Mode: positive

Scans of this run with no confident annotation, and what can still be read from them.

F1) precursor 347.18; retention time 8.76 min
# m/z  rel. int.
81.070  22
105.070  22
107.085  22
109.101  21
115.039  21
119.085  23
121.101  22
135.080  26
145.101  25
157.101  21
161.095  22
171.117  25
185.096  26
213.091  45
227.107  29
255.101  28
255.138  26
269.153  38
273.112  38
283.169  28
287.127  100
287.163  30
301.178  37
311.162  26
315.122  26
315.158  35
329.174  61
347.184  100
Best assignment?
Probably not a sample metabolite as such: calcium adduct ion, CaC15H33NO3S+.

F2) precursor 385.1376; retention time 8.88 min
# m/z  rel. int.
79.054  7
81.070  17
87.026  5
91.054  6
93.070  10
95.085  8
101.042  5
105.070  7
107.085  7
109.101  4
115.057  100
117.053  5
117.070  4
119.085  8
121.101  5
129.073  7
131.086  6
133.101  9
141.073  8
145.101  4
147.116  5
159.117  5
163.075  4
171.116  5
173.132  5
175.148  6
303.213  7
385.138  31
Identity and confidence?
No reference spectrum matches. No formula scored well. Low-mass fragments fit 173.132 C13H17+, 147.116 C11H15+, 131.086 C10H11+, 119.085 C9H11+, 107.085 C8H11+, 105.070 C8H9+, 95.085 C7H11+, 93.070 C7H9+, 91.054 C7H7+, 81.070 C6H9+, 79.054 C6H7+.

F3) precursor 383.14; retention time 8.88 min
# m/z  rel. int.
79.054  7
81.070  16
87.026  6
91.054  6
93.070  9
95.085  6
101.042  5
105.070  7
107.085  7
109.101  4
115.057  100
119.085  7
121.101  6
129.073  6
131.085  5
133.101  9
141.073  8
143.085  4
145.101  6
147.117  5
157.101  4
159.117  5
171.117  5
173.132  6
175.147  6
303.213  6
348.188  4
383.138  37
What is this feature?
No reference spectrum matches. No formula scored well. Low-mass fragments fit 173.132 C13H17+, 159.117 C12H15+, 131.085 C10H11+, 121.101 C9H13+, 119.085 C9H11+, 107.085 C8H11+, 105.070 C8H9+, 95.085 C7H11+, 93.070 C7H9+, 91.054 C7H7+, 81.070 C6H9+, 79.054 C6H7+.

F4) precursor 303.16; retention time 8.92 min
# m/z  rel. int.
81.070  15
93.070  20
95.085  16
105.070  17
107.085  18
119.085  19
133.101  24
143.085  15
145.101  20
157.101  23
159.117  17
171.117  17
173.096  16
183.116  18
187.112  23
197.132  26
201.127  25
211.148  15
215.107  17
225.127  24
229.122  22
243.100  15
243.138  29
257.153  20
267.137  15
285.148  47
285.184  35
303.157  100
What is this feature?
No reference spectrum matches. No formula scored well. Low-mass fragments fit 171.117 C13H15+, 159.117 C12H15+, 157.101 C12H13+, 143.085 C11H11+, 119.085 C9H11+, 107.085 C8H11+, 105.070 C8H9+, 95.085 C7H11+, 93.070 C7H9+, 81.070 C6H9+.

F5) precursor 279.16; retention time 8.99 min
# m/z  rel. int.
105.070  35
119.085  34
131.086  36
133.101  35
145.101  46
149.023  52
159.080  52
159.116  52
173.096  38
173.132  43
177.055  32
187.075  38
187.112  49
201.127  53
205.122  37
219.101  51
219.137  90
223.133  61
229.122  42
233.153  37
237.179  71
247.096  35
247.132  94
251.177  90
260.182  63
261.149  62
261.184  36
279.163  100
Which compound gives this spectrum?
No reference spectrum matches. No formula scored well. Low-mass fragments fit 173.132 C13H17+, 159.116 C12H15+, 131.086 C10H11+, 119.085 C9H11+, 105.070 C8H9+.

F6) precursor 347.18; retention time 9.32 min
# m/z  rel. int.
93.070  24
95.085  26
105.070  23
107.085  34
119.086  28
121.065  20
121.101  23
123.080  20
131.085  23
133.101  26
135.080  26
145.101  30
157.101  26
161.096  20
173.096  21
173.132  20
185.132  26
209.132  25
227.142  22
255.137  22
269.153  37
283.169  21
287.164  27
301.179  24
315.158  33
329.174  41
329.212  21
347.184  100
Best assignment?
Probably not a sample metabolite as such: calcium adduct ion, CaC15H33NO3S+.

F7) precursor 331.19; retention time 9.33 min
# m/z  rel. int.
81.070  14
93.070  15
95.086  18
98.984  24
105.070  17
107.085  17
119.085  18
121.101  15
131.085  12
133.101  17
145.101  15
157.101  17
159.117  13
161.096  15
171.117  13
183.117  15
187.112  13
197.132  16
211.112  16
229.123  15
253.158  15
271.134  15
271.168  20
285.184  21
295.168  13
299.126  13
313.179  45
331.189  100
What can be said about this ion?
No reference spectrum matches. No formula scored well. Low-mass fragments fit 171.117 C13H15+, 159.117 C12H15+, 157.101 C12H13+, 131.085 C10H11+, 121.101 C9H13+, 119.085 C9H11+, 107.085 C8H11+, 105.070 C8H9+, 95.086 C7H11+, 93.070 C7H9+, 81.070 C6H9+.

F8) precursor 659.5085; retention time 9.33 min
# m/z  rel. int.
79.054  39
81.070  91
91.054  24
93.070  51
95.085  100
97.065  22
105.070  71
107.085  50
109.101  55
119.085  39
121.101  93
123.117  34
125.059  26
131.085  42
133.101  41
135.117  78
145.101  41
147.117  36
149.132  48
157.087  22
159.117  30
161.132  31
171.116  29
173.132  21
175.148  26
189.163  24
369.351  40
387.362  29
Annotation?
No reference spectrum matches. No formula scored well. Low-mass fragments fit 173.132 C13H17+, 171.116 C13H15+, 161.132 C12H17+, 159.117 C12H15+, 149.132 C11H17+, 147.117 C11H15+, 135.117 C10H15+, 131.085 C10H11+, 125.059 C7H9O2+, 123.117 C9H15+, 121.101 C9H13+, 119.085 C9H11+, 109.101 C8H13+, 107.085 C8H11+, 105.070 C8H9+, 97.065 C6H9O+, 95.085 C7H11+, 93.070 C7H9+, 91.054 C7H7+, 81.070 C6H9+, 79.054 C6H7+. Possible markers: 91.054 (benzyl or tropylium).

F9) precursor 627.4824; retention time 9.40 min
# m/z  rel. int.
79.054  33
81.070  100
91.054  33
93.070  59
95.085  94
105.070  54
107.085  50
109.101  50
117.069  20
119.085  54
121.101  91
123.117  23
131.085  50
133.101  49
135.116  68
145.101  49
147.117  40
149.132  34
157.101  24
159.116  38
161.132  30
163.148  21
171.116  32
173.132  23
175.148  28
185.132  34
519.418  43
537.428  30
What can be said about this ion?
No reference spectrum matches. No formula scored well. Low-mass fragments fit 173.132 C13H17+, 171.116 C13H15+, 163.148 C12H19+, 161.132 C12H17+, 159.116 C12H15+, 157.101 C12H13+, 149.132 C11H17+, 147.117 C11H15+, 135.116 C10H15+, 131.085 C10H11+, 123.117 C9H15+, 121.101 C9H13+, 119.085 C9H11+, 117.069 C9H9+, 109.101 C8H13+, 107.085 C8H11+, 105.070 C8H9+, 95.085 C7H11+, 93.070 C7H9+, 91.054 C7H7+, 81.070 C6H9+, 79.054 C6H7+. Possible markers: 91.054 (benzyl or tropylium).

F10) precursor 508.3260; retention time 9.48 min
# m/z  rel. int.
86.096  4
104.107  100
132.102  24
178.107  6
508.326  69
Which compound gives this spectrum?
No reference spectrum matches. No formula scored well. Low-mass fragments fit 132.102 C6H14NO2+, 104.107 C5H14NO+. Possible markers: 104.107 (choline).

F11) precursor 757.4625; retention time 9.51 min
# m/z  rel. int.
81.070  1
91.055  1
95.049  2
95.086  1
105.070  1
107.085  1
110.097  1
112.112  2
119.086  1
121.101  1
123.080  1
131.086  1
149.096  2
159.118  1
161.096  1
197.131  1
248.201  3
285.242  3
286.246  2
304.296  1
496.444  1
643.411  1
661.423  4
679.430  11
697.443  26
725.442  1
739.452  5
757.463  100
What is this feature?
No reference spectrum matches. No formula scored well. Low-mass fragments fit 149.096 C10H13O+, 131.086 C10H11+, 112.112 C7H14N+, 105.070 C8H9+, 95.086 C7H11+, 95.049 C6H7O+.

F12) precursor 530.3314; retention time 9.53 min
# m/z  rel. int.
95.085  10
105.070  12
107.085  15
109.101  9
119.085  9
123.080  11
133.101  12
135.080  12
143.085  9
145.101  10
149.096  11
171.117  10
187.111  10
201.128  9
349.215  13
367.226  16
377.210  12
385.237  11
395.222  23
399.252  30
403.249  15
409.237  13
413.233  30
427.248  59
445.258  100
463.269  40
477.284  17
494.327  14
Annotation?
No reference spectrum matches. No formula scored well. Low-mass fragments fit 171.117 C13H15+, 149.096 C10H13O+, 143.085 C11H11+, 135.080 C9H11O+, 123.080 C8H11O+, 119.085 C9H11+, 109.101 C8H13+, 107.085 C8H11+, 105.070 C8H9+, 95.085 C7H11+.

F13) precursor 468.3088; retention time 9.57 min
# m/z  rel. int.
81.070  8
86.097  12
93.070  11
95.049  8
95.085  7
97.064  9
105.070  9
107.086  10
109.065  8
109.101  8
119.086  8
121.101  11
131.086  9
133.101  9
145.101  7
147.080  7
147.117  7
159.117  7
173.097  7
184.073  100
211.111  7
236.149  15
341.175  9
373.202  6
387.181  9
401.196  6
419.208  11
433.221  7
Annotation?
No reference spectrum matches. No formula scored well. Low-mass fragments fit 159.117 C12H15+, 147.117 C11H15+, 131.086 C10H11+, 121.101 C9H13+, 119.086 C9H11+, 109.101 C8H13+, 109.065 C7H9O+, 107.086 C8H11+, 105.070 C8H9+, 97.064 C6H9O+, 95.085 C7H11+, 95.049 C6H7O+, 93.070 C7H9+, 86.097 C5H12N+, 81.070 C6H9+.

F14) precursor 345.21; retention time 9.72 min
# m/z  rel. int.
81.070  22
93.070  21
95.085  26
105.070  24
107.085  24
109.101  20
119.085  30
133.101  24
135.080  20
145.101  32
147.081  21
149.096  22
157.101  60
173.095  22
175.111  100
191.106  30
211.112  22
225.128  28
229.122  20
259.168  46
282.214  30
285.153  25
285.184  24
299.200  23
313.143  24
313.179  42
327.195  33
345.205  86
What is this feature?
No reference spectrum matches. No formula scored well. Low-mass fragments fit 157.101 C12H13+, 135.080 C9H11O+, 119.085 C9H11+, 109.101 C8H13+, 107.085 C8H11+, 105.070 C8H9+, 95.085 C7H11+, 93.070 C7H9+, 81.070 C6H9+.

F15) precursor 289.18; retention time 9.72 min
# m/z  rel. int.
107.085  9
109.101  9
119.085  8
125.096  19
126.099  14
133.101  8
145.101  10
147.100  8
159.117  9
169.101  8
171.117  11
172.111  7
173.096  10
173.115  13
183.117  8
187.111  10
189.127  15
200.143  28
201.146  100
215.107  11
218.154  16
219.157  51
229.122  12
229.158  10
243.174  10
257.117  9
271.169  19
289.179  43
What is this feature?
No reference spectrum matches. No formula scored well. Low-mass fragments fit 171.117 C13H15+, 169.101 C13H13+, 159.117 C12H15+, 125.096 C8H13O+, 119.085 C9H11+, 109.101 C8H13+, 107.085 C8H11+.
